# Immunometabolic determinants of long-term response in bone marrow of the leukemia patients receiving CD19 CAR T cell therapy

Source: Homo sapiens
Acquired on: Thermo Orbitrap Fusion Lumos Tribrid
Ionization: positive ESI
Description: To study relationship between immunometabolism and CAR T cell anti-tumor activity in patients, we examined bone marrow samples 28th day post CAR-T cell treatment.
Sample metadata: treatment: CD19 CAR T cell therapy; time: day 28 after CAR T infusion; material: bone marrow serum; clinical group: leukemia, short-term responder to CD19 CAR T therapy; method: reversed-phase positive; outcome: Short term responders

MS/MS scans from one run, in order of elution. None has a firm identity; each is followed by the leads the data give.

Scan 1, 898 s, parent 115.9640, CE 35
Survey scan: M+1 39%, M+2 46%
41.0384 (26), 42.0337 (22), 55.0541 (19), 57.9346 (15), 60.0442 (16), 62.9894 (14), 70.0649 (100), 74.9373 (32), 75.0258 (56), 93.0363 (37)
No formula scored well. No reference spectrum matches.

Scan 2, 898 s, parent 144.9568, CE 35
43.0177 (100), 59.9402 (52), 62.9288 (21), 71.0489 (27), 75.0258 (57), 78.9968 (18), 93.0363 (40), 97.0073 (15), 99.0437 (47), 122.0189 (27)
No formula scored well. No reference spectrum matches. The spectrum may be mixed.

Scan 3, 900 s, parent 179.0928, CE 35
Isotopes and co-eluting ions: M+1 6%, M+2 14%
42.0338 (17, C2H4N+ (loss of C6H7N3O)), 43.0177 (58, C2H3O+ (loss of C6H8N4)), 45.0335 (18, C2H5O+ (loss of C6H6N4)), 68.0492 (90, C4H6N+ (loss of C4H5N3O)), 69.0444 (49, C3H5N2+ (loss of C5H6N2O)), 73.0281 (62), 95.0601 (100, C5H7N2+ (loss of C3H4N2O)), 105.0695 (15), 110.0712 (14, C5H8N3+ (loss of C3H3NO)), 137.0817 (91, C6H9N4+ (loss of C2H2O))
Tentative composition C8H11N4O+.

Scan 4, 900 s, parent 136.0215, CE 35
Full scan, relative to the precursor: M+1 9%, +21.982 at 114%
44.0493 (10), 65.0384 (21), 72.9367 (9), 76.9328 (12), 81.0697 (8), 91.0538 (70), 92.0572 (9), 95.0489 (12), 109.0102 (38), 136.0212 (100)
Composition C7H6NS+; not identified further. This scan alone may not settle the call.
